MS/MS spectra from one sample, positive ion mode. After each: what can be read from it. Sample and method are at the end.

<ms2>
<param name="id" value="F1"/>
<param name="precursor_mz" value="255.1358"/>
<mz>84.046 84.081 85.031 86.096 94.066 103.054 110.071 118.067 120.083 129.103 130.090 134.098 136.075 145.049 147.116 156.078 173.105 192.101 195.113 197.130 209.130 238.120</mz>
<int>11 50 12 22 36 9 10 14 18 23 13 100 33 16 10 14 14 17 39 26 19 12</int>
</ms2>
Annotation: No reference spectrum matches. No formula scored well. Losses from the precursor: CH2O2 to 209.130. Fragments with one fitting formula: 129.103 C6H13N2O+, 110.071 C5H8N3+, 103.054 C8H7+, 94.066 C6H8N+, 86.096 C5H12N+, 84.081 C5H10N+, 84.046 C4H6NO+. Commonly read as 86.096 (leucine or isoleucine immonium), 84.081 (lysine or pipecolate immonium), though other structures fit. Eluted at 87 s.

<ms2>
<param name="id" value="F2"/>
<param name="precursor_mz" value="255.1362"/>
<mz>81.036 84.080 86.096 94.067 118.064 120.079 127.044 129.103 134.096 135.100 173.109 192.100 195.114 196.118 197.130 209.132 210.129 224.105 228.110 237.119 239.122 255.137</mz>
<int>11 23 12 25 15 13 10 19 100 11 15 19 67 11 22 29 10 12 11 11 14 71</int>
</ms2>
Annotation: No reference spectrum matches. No formula scored well. Losses from the precursor: C2H4O2 to 195.114. Fragments with one fitting formula: 134.096 C9H12N+, 129.103 C6H13N2O+, 86.096 C5H12N+, 84.080 C5H10N+. Commonly read as 84.080 (lysine or pipecolate immonium), though other structures fit. Eluted at 88 s.

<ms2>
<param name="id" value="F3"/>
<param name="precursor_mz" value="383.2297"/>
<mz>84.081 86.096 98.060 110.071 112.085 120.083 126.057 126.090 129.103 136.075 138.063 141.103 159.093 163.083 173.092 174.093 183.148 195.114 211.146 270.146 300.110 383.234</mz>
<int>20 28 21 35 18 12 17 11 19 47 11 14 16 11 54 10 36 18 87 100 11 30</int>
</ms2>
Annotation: Tentative composition C18H31N4O5+. (p = 0.60). Eluted at 89 s.
Peak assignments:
  84.081 C5H10N+
  86.096 C5H12N+
  98.060 C5H8NO+
  110.071 C5H8N3+
  129.103 C6H13N2O+
  136.075 C8H10NO+
  141.103 C7H13N2O+
  163.083 C4H11N4O3+
  173.092 C7H13N2O3+
  195.114 C10H15N2O2+
  270.146 C12H20N3O4+
  383.234 C18H31N4O5+ (precursor)
Structure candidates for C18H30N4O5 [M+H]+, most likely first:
  CCC(C)C(N)C(=O)N1CCCC1C(=O)N1CCCC1C(=O)NCC(=O)O (in silico), p=0.05
  CC(C)CC(N)C(=O)N1CCCC1C(=O)N1CCCC1C(=O)NCC(=O)O (in silico), p=0.03
  CCC(C)C(N)C(=O)N1CCCC1C(=O)NCC(=O)N1CCCC1C(=O)O (in silico), p=0.03
  something else, p=0.89

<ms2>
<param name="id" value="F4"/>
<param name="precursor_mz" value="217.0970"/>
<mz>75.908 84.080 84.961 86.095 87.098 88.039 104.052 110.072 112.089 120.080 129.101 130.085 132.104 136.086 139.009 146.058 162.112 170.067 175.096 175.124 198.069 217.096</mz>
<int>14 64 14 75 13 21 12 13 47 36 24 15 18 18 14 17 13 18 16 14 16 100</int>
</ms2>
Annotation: Tentative composition C12H13N2O2+. Another ion of the same compound would help confirm this. Eluted at 87 s.

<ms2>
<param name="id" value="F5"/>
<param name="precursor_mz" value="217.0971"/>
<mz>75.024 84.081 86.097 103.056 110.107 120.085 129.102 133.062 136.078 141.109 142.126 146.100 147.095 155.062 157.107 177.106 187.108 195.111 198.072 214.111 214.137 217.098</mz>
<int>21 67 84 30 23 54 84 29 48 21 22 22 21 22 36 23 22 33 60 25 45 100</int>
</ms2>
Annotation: Tentative composition C12H13N2O2+. Another ion of the same compound would help confirm this. Some main peaks are unassigned, so the spectrum may be mixed. Eluted at 86 s.

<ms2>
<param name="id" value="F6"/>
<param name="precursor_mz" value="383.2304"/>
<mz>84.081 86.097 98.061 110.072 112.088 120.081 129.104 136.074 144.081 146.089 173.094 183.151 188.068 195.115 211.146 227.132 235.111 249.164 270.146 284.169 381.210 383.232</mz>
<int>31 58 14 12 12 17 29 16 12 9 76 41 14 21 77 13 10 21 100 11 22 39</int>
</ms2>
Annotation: Tentative composition C18H31N4O5+. A better scan would help confirm this. (p = 0.73). Eluted at 85 s.
Peak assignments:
  84.081 C5H10N+
  86.097 C5H12N+
  98.061 C5H8NO+
  110.072 C5H8N3+
  112.088 C5H10N3+
  120.081 C8H10N+
  144.081 C10H10N+
  183.151 C10H19N2O+
  188.068 C6H10N3O4+
  227.132 C15H17NO+•
  270.146 C12H20N3O4+
  383.232 C18H31N4O5+ (precursor)

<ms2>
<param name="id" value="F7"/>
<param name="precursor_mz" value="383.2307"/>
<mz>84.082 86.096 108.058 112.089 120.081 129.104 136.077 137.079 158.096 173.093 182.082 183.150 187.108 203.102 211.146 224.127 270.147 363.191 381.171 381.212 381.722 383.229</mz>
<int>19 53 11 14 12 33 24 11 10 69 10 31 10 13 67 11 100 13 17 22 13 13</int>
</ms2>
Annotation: Tentative composition C18H31N4O5+. A better scan would help confirm this. (p = 0.73). Eluted at 88 s.
Peak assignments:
  108.058 C7H8O+•
  120.081 C8H10N+
  158.096 C11H12N+
  173.093 C7H13N2O3+
  182.082 C9H12NO3+
  183.150 C10H19N2O+
  187.108 C8H15N2O3+
  203.102 C8H15N2O4+
  224.127 C10H16N4O2+•
  383.229 C18H31N4O5+ (precursor)

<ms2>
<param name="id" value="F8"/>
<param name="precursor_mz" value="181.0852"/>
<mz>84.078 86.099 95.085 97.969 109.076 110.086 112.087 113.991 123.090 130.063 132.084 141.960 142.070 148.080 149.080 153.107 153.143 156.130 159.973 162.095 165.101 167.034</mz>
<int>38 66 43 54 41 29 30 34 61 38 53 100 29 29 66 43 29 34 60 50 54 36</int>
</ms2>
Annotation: Tentative composition C10H13O3+. A better scan would help confirm this. Some main peaks are unassigned, so the spectrum may be mixed. Eluted at 88 s.

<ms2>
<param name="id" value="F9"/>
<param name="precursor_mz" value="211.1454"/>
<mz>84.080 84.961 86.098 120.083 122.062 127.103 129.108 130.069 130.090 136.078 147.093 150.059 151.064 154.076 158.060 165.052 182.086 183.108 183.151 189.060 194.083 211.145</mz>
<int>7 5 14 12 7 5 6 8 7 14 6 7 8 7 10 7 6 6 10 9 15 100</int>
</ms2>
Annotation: Tentative composition C11H19N2O2+. A better scan would help confirm this. Eluted at 86 s.

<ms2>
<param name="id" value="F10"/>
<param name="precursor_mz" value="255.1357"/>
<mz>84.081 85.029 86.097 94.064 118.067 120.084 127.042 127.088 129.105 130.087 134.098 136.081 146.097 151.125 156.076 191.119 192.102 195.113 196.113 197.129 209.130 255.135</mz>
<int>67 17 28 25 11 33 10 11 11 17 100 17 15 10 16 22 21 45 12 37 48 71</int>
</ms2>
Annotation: Tentative composition C12H19N2O4+. A better scan would help confirm this. (p = 0.78). Eluted at 88 s.
Peak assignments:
  84.081 C5H10N+
  85.029 C4H5O2+
  86.097 C5H12N+
  94.064 C6H8N+
  130.087 C6H12NO2+
  134.098 C9H12N+
  146.097 C10H12N+
  191.119 C11H15N2O+ loss of CH2O2 + H2O
  192.102 C11H14NO2+ loss of CH5NO2
  195.113 C10H15N2O2+ loss of C2H4O2
  197.129 C10H17N2O2+ loss of C2H2O2
  209.130 C11H17N2O2+ loss of CH2O2
  255.135 C12H19N2O4+ (precursor)

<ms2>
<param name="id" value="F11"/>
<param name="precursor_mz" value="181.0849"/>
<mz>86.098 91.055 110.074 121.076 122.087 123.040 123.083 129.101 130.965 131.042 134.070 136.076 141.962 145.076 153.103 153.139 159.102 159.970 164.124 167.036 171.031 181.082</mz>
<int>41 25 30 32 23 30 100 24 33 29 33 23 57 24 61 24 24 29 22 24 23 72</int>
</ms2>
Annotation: Reads as inorganic or metal-containing ion. A better scan would help confirm this. (p = 0.75). Eluted at 86 s.

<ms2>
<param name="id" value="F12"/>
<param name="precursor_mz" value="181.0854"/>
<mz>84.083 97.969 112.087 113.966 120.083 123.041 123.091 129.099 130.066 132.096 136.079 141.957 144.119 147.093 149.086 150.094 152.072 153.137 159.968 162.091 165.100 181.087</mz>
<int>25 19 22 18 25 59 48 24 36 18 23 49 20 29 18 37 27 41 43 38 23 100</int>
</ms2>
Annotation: Tentative composition C10H13O3+. A better scan would help confirm this. Some main peaks are unassigned, so the spectrum may be mixed. Eluted at 88 s.

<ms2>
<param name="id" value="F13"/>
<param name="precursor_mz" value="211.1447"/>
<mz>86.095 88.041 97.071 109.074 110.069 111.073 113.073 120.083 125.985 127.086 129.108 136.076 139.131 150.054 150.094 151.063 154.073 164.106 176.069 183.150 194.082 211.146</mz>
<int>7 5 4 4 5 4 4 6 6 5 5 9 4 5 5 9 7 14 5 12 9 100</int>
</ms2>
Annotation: Tentative composition C11H19N2O2+. Eluted at 87 s.

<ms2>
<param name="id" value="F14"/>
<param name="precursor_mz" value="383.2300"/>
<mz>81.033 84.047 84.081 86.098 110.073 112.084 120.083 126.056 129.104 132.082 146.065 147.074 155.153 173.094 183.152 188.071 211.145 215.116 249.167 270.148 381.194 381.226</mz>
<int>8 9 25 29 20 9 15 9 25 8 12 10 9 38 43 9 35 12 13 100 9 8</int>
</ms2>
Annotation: Tentative composition C18H31N4O5+. (p = 0.60). Eluted at 86 s.
Peak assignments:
  81.033 C5H5O+
  84.081 C5H10N+
  126.056 C6H8NO2+
  132.082 C9H10N+
  188.071 C11H10NO2+
  211.145 C11H19N2O2+
Structure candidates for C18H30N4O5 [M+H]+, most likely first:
  CCC(C)C(N)C(=O)N1CCCC1C(=O)N1CCCC1C(=O)NCC(=O)O (in silico), p=0.04
  CCC(C)C(N)C(=O)N1CCCC1C(=O)NCC(=O)N1CCCC1C(=O)O (in silico), p=0.03
  CC(C)CC(N)C(=O)N1CCCC1C(=O)N1CCCC1C(=O)NCC(=O)O (in silico), p=0.03
  something else, p=0.90

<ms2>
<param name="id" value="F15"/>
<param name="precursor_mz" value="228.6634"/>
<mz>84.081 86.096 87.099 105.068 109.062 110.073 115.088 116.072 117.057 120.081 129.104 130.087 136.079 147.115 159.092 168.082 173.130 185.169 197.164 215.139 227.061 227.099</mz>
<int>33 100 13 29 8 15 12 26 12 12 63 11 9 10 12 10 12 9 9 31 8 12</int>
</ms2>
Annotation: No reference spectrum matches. No formula scored well. Eluted at 89 s.

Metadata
Species: Eggerthella lenta
Instrument: maXis
Study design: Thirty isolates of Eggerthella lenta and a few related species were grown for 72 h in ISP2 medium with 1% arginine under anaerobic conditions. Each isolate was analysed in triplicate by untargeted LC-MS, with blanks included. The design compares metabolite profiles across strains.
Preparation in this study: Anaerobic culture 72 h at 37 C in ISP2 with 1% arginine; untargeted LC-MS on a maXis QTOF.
Strain: DSM2243DSMZ
Setting: anaerobic, 37 C
Time: 72 h
Medium: ISP2 with 1% arginine
Method: maXis
Data set: UCSF E lenta cultures of 30 isolates
